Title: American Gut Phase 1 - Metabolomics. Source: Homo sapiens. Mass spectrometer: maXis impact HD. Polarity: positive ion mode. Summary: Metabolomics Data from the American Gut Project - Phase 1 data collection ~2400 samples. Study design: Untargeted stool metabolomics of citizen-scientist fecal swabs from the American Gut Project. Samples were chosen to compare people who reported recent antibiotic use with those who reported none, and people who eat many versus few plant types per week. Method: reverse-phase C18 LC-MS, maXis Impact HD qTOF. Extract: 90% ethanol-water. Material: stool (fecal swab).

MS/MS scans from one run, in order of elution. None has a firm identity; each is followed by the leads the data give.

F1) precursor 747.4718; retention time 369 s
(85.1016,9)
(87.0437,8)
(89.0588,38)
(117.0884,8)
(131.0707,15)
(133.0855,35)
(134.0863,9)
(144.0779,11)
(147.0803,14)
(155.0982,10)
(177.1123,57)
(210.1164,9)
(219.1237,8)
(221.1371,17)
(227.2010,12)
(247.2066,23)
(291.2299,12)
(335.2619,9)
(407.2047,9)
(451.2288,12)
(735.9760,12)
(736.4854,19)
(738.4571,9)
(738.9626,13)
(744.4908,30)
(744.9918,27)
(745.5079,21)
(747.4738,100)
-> By mass alone: 133.0855 C6H13O3+, 89.0588 C4H9O2+, 87.0437 C4H7O2+, 85.1016 C6H13+. Formula: undetermined. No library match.

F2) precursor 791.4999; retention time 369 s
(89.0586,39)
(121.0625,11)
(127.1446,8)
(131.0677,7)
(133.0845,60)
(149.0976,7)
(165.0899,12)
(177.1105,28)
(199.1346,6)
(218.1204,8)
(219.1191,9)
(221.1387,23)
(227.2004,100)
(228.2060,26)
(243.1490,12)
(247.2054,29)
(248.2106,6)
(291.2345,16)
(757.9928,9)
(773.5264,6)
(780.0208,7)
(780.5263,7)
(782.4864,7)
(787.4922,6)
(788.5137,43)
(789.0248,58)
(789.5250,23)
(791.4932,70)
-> By mass alone: 89.0586 C4H9O2+. Formula: undetermined. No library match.

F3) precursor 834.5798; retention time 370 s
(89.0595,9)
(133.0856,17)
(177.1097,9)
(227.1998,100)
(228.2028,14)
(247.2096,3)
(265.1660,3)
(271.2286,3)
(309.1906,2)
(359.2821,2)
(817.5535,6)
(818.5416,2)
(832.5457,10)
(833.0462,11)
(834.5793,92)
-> Main product ions: 227.1998 C14H27O2+, 133.0856 C6H13O3+, 89.0595 C4H9O2+. Likely CCCCCCCCCCCC(=O)OCCOCCOCCOCCOCCOCCOCCOCCOCCOCCOCCOCCOCCOCCO or a close isomer (C40H80O16, [M+NH4]+). Likely class: Fatty Acyls.
Possible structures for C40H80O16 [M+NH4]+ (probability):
- CCCCCCCCCCCC(=O)OCCOCCOCCOCCOCCOCCOCCOCCOCCOCCOCCOCCOCCOCCO: 0.74
- something else: 0.26

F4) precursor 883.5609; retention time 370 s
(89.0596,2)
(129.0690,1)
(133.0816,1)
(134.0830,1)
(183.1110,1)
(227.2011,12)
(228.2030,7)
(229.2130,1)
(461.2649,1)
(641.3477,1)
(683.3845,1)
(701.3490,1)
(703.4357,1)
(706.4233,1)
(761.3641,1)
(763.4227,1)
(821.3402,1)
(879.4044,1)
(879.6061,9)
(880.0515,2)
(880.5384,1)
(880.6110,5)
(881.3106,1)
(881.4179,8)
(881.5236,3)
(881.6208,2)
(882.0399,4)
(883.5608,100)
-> Tentative composition C42H84NaO17+. Another ion of the same compound would help confirm this.

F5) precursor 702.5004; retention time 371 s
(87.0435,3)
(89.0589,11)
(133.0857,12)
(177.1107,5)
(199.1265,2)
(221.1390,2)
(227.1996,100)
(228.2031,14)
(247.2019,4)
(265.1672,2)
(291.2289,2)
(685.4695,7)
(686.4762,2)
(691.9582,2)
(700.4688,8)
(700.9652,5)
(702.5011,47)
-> Fragment formulas: 685.4695 C34H69O13+, 227.1996 C14H27O2+, 133.0857 C6H13O3+, 89.0589 C4H9O2+. Likely CCCCCCCCCCCC(=O)OCCOCCOCCOCCOCCOCCOCCOCCOCCOCCOCCO or a close isomer (C34H68O13, [M+NH4]+). Likely class: Fatty Acyls.
Possible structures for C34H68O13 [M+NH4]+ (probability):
- CCCCCCCCCCCC(=O)OCCOCCOCCOCCOCCOCCOCCOCCOCCOCCOCCO: 0.74
- something else: 0.26

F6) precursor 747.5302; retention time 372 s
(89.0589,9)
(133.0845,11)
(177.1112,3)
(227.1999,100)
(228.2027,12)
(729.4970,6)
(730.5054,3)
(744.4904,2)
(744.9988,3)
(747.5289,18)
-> Tentatively CCCCCCCCCCCC(=O)OCCOCCOCCOCCOCCOCCOCCOCCOCCOCCOCCOCCO or a related isomer (C36H72O14, [M+NH4]+). What was isolated is the M+1 isotope of that ion.

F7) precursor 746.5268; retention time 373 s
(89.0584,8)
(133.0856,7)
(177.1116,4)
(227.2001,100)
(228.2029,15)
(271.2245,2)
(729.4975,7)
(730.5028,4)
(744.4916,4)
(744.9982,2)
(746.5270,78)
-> Peaks explained: 227.2001 C14H27O2+, 133.0856 C6H13O3+, 89.0584 C4H9O2+. Likely CCCCCCCCCCCC(=O)OCCOCCOCCOCCOCCOCCOCCOCCOCCOCCOCCOCCO or a close isomer (C36H72O14, [M+NH4]+). Likely class: Fatty Acyls.
Possible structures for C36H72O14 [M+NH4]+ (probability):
- CCCCCCCCCCCC(=O)OCCOCCOCCOCCOCCOCCOCCOCCOCCOCCOCCOCCO: 0.72
- something else: 0.28

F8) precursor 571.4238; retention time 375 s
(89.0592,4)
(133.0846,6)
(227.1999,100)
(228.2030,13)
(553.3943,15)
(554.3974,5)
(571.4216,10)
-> Tentative formulas, best first: C30H59N4O4S+, score 0.15. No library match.

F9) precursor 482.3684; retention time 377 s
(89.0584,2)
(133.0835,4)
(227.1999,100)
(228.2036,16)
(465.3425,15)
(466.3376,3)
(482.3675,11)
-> Neutral losses: NH3 to 465.3425. Likely CCCCCCCCCCCC(=O)OCCOCCOCCOCCOCCOCCO or a close isomer (C24H48O8, [M+NH4]+). Likely class: Fatty Acyls.
Possible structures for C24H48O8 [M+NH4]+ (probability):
- CCCCCCCCCCCC(=O)OCCOCCOCCOCCOCCOCCO: 0.77
- something else: 0.23

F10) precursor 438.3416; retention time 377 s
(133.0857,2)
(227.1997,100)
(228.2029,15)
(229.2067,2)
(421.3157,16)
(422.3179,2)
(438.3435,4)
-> Neutral losses: NH3 to 421.3157. Fragment formulas: 421.3157 C22H45O7+, 227.1997 C14H27O2+. Likely CCCCCCCCCCCC(=O)OCCOCCOCCOCCOCCO or a close isomer (C22H44O7, [M+NH4]+). Likely class: Fatty Acyls.
Possible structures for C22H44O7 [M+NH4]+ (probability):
- CCCCCCCCCCCC(=O)OCCOCCOCCOCCOCCO: 0.75
- something else: 0.25

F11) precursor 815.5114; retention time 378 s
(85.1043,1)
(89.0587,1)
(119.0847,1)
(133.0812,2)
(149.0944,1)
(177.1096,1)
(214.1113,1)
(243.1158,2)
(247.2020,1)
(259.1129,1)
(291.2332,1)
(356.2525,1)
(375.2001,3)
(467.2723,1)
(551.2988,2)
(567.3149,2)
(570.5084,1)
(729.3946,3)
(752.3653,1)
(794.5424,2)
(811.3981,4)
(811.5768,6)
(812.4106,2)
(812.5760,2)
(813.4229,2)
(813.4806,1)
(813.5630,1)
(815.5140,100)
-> Tentative composition C41H76NaO14+. Another ion of the same compound would help confirm this.

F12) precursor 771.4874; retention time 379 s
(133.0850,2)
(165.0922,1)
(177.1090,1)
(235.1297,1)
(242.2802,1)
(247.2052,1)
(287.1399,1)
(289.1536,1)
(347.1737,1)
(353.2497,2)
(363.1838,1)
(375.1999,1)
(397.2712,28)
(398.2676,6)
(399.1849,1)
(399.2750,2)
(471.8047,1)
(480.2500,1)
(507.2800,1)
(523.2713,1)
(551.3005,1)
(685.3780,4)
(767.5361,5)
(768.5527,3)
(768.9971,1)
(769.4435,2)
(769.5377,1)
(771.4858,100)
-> [M+Na]+ of C39H72O13; best candidate, uncertain: CCCCCCCCCc1ccc(OCCOCCOCCOCCOCCOCCOCCOCCOCCOCCOCCOCCO)cc1. Another ion of the same compound would help confirm this.

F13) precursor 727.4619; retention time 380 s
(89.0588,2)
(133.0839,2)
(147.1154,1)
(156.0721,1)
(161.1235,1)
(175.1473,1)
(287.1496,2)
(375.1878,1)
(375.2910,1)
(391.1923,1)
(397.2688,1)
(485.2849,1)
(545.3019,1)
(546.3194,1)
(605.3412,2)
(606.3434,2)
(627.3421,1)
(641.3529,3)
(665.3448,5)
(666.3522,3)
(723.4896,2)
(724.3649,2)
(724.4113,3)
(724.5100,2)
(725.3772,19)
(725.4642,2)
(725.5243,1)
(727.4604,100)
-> Tentative composition C37H68NaO12+. Another ion of the same compound would help confirm this.

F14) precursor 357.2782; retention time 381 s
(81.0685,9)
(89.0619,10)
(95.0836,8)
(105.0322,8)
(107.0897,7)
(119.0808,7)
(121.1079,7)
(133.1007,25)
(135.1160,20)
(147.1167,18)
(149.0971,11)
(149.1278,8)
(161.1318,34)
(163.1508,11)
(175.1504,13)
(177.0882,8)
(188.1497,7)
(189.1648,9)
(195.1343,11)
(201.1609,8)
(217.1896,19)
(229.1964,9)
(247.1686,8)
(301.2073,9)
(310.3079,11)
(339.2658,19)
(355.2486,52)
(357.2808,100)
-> Neutral losses: H2O to 339.2658. By mass alone: 161.1318 C12H17+, 149.1278 C6H17N2O2+, 147.1167 C11H15+, 135.1160 C10H15+, 133.1007 C10H13+, 119.0808 C4H11N2O2+. Formula: undetermined. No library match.

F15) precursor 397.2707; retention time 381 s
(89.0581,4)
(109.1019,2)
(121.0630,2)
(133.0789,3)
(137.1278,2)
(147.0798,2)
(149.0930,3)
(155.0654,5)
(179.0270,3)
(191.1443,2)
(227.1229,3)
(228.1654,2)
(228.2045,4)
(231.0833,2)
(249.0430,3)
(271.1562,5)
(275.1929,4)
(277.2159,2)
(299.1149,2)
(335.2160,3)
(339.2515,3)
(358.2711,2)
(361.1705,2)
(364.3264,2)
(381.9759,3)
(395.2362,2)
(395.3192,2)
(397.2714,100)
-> Tentative composition C19H42O6P+. A better scan would help confirm this.

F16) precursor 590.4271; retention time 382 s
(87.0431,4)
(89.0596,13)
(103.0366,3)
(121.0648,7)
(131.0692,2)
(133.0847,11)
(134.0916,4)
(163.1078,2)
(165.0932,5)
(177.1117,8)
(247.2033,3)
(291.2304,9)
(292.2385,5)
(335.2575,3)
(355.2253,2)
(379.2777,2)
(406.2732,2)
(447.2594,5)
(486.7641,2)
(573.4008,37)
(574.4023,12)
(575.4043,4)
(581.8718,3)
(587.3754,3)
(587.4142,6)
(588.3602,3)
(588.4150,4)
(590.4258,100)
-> Neutral losses: NH3 to 573.4008. Fragment formulas: 447.2594 C22H39O9+, 291.2304 C19H31O2+, 247.2033 C17H27O+, 131.0692 C6H11O3+, 121.0648 C8H9O+, 87.0431 C4H7O2+. Ion C31H60NO9+, likely [M+NH4]+ of C31H56O9; structure open.

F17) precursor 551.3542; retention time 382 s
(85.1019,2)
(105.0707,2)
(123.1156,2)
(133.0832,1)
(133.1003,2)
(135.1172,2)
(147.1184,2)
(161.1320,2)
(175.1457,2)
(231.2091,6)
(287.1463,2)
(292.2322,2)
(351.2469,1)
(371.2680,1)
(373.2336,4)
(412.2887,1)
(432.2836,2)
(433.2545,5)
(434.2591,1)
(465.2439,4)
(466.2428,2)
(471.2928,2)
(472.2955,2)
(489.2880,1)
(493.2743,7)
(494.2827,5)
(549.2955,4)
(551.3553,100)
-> Tentative composition C31H51O8+. A better scan would help confirm this.

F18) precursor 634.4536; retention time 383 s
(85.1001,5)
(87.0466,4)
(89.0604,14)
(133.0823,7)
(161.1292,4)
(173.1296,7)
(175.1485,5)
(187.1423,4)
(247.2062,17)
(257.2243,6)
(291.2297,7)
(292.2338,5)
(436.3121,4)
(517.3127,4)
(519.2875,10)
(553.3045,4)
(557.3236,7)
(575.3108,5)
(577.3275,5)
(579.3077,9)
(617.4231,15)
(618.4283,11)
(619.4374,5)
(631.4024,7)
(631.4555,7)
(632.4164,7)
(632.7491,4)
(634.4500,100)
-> Fragment formulas: 617.4231 C33H61O10+, 291.2297 C19H31O2+, 257.2243 C19H29+, 85.1001 C6H13+. Tentative composition C33H64NO10+.

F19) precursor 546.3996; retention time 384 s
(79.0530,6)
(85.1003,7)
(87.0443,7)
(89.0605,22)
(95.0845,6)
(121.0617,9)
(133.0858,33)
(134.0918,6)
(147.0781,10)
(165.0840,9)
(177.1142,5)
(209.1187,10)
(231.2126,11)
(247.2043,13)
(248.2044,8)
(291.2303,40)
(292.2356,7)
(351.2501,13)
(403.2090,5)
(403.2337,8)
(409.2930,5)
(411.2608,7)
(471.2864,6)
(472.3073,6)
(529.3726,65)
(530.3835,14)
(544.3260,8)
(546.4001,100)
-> Neutral losses: NH3 to 529.3726. Assigned ions: 529.3726 C29H53O8+, 291.2303 C19H31O2+, 247.2043 C17H27O+, 85.1003 C6H13+. Tentatively CCCCCCCCCc1ccc(OCCOCCOCCOCCOCCOCCOCCO)cc1 or a related isomer (C29H52O8, [M+NH4]+).
Possible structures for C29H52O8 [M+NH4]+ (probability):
- CCCCCCC(C)(C)c1ccc(OCCOCCOCCOCCOCCOCCOCCO)cc1: 0.21
- CCCCCCCCCc1ccc(OCCOCCOCCOCCOCCOCCOCCO)cc1: 0.12
- something else: 0.67
